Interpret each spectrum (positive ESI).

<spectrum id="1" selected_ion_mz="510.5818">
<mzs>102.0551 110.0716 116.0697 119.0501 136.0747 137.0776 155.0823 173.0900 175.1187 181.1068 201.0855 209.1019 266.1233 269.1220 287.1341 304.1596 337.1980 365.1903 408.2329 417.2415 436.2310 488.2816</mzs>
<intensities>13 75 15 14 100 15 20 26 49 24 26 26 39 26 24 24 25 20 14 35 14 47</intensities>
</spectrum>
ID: Low-mass fragments fit 116.0697 C5H10NO2+, 102.0551 C4H8NO2+. No formula scored well. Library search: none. Observed at 3.1 min.

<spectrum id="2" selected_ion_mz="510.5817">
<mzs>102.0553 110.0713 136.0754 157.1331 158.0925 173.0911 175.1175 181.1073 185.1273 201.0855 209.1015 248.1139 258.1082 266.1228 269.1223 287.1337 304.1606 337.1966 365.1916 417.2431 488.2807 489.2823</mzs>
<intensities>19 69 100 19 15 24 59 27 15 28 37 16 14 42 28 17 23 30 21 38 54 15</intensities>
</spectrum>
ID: Low-mass fragments fit 102.0553 C4H8NO2+. No formula scored well. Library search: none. Observed at 3.2 min.

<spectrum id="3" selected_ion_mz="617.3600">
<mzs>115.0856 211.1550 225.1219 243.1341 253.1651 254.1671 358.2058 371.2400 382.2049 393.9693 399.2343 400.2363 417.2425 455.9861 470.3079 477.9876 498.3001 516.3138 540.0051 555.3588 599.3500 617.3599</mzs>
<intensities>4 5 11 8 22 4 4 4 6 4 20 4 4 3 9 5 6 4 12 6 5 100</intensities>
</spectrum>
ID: Tentative composition C26H49N8O9+. Observed at 3.2 min.
Peak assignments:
  115.0856 C5H11N2O+
  211.1550 C10H19N4O+
  498.3001 C22H40N7O6+
  516.3138 C22H42N7O7+
  555.3588 C25H47N8O6+
  599.3500 C26H47N8O8+
  617.3599 C26H49N8O9+ precursor

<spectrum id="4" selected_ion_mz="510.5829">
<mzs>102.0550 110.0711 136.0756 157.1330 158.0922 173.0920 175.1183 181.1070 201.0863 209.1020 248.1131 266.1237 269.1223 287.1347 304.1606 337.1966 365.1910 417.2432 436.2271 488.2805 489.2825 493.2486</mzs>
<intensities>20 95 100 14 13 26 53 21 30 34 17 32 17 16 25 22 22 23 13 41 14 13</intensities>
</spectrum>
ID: Low-mass fragments fit 102.0550 C4H8NO2+. No formula scored well. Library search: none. Observed at 3.2 min.

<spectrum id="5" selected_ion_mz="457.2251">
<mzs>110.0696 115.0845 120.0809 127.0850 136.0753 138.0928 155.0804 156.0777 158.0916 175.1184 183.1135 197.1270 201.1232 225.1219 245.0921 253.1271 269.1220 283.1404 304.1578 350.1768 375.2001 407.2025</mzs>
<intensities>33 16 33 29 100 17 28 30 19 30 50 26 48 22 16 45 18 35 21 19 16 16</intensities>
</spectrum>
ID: Low-mass fragments fit 120.0809 C8H10N+. Often a marker: 120.0809 (phenylalanine immonium); isomers are possible. Formula candidates: C24H33N4O3S+, score 0.10. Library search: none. Observed at 3.3 min.

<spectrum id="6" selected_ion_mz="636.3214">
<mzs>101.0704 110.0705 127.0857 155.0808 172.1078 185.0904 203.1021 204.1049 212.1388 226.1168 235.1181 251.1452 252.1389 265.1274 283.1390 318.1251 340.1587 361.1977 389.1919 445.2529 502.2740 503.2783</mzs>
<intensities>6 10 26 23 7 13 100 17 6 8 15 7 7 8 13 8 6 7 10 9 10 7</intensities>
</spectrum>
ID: Low-mass fragments fit 101.0704 C4H9N2O+. No formula scored well. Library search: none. Observed at 3.3 min.

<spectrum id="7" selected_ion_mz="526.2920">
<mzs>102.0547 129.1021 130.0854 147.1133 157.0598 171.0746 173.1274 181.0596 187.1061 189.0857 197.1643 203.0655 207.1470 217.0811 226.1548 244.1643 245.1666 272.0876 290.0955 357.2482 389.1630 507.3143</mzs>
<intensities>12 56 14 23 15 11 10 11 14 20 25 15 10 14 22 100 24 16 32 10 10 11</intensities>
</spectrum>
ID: Low-mass fragments fit 102.0547 C4H8NO2+. No formula scored well. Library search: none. Observed at 3.3 min.

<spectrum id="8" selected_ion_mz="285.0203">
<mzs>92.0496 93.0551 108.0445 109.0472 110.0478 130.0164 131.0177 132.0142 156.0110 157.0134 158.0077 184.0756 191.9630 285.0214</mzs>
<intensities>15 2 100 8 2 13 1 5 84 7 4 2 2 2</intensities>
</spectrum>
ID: Likely Sulfachloropyridazine, Nc1ccc(S(=O)(=O)Nc2ccc(Cl)nn2)cc1 (C10H9ClN4O2S, [M+H]+). Likely class: Benzene and substituted derivatives. Observed at 3.4 min.
Candidates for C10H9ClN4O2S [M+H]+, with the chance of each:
  Sulfachloropyridazine, Nc1ccc(S(=O)(=O)Nc2ccc(Cl)nn2)cc1, p=0.78
  Sulfaclozine, Nc1ccc(S(=O)(=O)Nc2cncc(Cl)n2)cc1, p=0.04
  not listed, p=0.18
Peak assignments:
  92.0496 C6H6N+
  108.0445 C6H6NO+
  130.0164 C4H5ClN3+
  156.0110 C6H6NO2S+
  285.0214 C10H10ClN4O2S+ precursor

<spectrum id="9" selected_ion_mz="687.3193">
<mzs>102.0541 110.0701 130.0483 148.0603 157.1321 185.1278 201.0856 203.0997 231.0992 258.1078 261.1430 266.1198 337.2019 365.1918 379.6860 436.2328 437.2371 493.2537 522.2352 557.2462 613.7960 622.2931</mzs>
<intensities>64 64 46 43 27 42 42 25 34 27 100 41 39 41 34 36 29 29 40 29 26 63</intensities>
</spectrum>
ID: Low-mass fragments fit 102.0541 C4H8NO2+. No formula scored well. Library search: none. Observed at 3.4 min.

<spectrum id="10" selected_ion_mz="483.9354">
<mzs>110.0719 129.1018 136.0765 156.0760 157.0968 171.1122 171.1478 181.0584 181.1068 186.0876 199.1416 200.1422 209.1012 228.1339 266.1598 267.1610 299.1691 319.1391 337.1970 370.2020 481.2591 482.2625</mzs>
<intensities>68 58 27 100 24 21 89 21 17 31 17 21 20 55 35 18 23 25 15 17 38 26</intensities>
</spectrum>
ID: Low-mass fragments fit 136.0765 C8H10NO+. Often a marker: 136.0765 (tyrosine immonium); isomers are possible. No formula scored well. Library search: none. Observed at 3.4 min.

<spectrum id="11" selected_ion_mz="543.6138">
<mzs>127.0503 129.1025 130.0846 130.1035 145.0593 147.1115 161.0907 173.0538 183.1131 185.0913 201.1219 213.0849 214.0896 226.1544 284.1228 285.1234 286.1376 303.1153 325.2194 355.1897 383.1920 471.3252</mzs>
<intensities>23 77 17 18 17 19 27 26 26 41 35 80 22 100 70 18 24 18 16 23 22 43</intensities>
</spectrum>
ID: Low-mass fragments fit 173.0538 C6H9N2O4+, 161.0907 C6H13N2O3+, 147.1115 C6H15N2O2+, 145.0593 C5H9N2O3+. No formula scored well. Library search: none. Observed at 3.5 min.

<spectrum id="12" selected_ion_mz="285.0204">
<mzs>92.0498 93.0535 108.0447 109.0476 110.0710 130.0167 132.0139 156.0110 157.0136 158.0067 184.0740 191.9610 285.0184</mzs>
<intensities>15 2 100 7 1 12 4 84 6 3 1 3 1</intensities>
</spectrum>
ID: Likely Sulfachloropyridazine, Nc1ccc(S(=O)(=O)Nc2ccc(Cl)nn2)cc1 (C10H9ClN4O2S, [M+H]+). Likely class: Benzene and substituted derivatives. Observed at 3.5 min.
Candidates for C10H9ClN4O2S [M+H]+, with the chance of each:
  Sulfachloropyridazine, Nc1ccc(S(=O)(=O)Nc2ccc(Cl)nn2)cc1, p=0.78
  Sulfaclozine, Nc1ccc(S(=O)(=O)Nc2cncc(Cl)n2)cc1, p=0.04
  not listed, p=0.18
Peak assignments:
  92.0498 C6H6N+
  108.0447 C6H6NO+
  130.0167 C4H5ClN3+
  156.0110 C6H6NO2S+
  285.0184 C10H10ClN4O2S+ precursor

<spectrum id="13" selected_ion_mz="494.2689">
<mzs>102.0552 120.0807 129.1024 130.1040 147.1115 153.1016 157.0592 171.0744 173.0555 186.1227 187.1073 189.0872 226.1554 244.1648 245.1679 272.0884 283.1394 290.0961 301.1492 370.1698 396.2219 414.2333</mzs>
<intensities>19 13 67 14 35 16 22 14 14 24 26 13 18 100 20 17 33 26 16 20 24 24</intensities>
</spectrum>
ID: Low-mass fragments fit 147.1115 C6H15N2O2+, 120.0807 C8H10N+, 102.0552 C4H8NO2+. No formula scored well. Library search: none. Observed at 3.5 min.

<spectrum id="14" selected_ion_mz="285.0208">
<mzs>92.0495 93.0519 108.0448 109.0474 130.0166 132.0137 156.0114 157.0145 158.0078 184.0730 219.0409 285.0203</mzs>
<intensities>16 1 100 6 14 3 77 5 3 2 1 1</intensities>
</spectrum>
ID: Likely Sulfachloropyridazine, Nc1ccc(S(=O)(=O)Nc2ccc(Cl)nn2)cc1 (C10H9ClN4O2S, [M+H]+). Likely class: Benzene and substituted derivatives. Observed at 3.6 min.
Candidates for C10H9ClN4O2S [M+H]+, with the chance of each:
  Sulfachloropyridazine, Nc1ccc(S(=O)(=O)Nc2ccc(Cl)nn2)cc1, p=0.78
  Sulfaclozine, Nc1ccc(S(=O)(=O)Nc2cncc(Cl)n2)cc1, p=0.04
  not listed, p=0.18
Peak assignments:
  92.0495 C6H6N+
  108.0448 C6H6NO+
  130.0166 C4H5ClN3+
  156.0114 C6H6NO2S+
  285.0203 C10H10ClN4O2S+ precursor

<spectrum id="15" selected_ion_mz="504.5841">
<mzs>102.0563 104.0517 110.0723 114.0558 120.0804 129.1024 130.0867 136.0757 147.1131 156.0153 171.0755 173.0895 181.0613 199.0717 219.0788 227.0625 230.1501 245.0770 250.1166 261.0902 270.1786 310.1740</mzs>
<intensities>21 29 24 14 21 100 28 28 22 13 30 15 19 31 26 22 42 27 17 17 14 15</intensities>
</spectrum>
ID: Low-mass fragments fit 130.0867 C6H12NO2+, 120.0804 C8H10N+, 114.0558 C5H8NO2+. Often a marker: 120.0804 (phenylalanine immonium); isomers are possible. No formula scored well. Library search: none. Observed at 3.6 min.

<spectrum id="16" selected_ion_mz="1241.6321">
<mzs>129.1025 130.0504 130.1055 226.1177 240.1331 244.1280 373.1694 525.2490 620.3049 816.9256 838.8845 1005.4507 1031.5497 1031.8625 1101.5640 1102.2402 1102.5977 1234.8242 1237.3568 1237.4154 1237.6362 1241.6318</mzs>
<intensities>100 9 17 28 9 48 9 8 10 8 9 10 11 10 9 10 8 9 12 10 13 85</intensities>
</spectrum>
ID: Tentative composition C57H89N14O15S+. Observed at 3.6 min.
Peak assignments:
  130.0504 C5H8NO3+
  1241.6318 C57H89N14O15S+ precursor

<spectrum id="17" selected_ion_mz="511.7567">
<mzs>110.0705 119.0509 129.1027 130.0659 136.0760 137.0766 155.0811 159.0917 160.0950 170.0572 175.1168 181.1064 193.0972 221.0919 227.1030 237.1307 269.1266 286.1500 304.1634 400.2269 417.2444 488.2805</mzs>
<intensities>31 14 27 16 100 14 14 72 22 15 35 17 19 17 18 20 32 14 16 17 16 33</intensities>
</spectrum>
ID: Low-mass fragments fit 136.0760 C8H10NO+, 130.0659 C9H8N+. Often a marker: 136.0760 (tyrosine immonium), 130.0659 (indole methylene); isomers are possible. No formula scored well. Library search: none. Observed at 3.6 min.

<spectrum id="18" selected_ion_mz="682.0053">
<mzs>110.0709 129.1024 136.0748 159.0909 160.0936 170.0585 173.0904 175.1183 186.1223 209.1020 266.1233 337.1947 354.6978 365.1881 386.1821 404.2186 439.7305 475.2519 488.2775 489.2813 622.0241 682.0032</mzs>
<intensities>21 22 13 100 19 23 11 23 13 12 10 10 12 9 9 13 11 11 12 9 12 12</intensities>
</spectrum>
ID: No formula scored well. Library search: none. Observed at 3.7 min.

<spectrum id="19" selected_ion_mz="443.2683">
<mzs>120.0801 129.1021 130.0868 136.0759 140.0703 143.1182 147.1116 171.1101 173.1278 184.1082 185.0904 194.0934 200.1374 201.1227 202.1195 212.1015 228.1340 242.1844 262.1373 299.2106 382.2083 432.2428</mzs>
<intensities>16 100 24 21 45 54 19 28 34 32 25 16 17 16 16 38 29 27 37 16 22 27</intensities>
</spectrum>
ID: Low-mass fragments fit 147.1116 C6H15N2O2+, 143.1182 C7H15N2O+, 130.0868 C6H12NO2+, 120.0801 C8H10N+. Often a marker: 120.0801 (phenylalanine immonium); isomers are possible. No formula scored well. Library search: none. Observed at 3.7 min.

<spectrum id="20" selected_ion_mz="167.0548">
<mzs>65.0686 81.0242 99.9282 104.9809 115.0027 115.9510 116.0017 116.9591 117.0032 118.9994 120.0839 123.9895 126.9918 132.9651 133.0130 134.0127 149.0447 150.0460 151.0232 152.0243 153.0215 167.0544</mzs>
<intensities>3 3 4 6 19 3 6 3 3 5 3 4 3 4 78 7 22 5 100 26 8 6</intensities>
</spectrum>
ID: Tentative composition C5H11O6+. This scan alone may not settle the call. Observed at 3.7 min.
Candidates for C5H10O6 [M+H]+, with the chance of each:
  Xylonic acid, O=C(O)C(O)C(O)C(O)CO, p=0.25
  Xylan,Birch, OC1OC(O)C(O)C(O)C1O, p=0.03
  not listed, p=0.72
Peak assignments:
  104.9809 C2HO5+
  115.0027 C4H3O4+
  133.0130 C4H5O5+
  149.0447 C5H9O5+
  151.0232 C4H7O6+
  167.0544 C5H11O6+ precursor

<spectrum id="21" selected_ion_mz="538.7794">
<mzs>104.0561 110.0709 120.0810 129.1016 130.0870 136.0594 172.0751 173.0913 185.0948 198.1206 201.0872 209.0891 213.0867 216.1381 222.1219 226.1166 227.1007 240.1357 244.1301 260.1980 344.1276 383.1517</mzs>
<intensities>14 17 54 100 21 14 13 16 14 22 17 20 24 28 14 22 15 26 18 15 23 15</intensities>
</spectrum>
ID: Low-mass fragments fit 130.0870 C6H12NO2+, 120.0810 C8H10N+. Often a marker: 120.0810 (phenylalanine immonium); isomers are possible. No formula scored well. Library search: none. Observed at 3.8 min.

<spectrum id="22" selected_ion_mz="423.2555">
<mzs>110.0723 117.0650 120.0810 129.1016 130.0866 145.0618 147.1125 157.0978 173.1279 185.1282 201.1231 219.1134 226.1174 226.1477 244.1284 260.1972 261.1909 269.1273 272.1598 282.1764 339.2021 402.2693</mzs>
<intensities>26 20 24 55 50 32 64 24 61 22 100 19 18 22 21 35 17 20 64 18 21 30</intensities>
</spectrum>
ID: Low-mass fragments fit 120.0810 C8H10N+, 117.0650 C4H9N2O2+. Often a marker: 120.0810 (phenylalanine immonium); isomers are possible. No formula scored well. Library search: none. Observed at 3.8 min.

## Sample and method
Species: Homo sapiens
Instrument: maXis
Preparation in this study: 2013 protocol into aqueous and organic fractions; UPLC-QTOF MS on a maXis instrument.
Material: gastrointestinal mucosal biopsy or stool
Method: aqueous extract, maXis
Title: Human dataset
MassIVE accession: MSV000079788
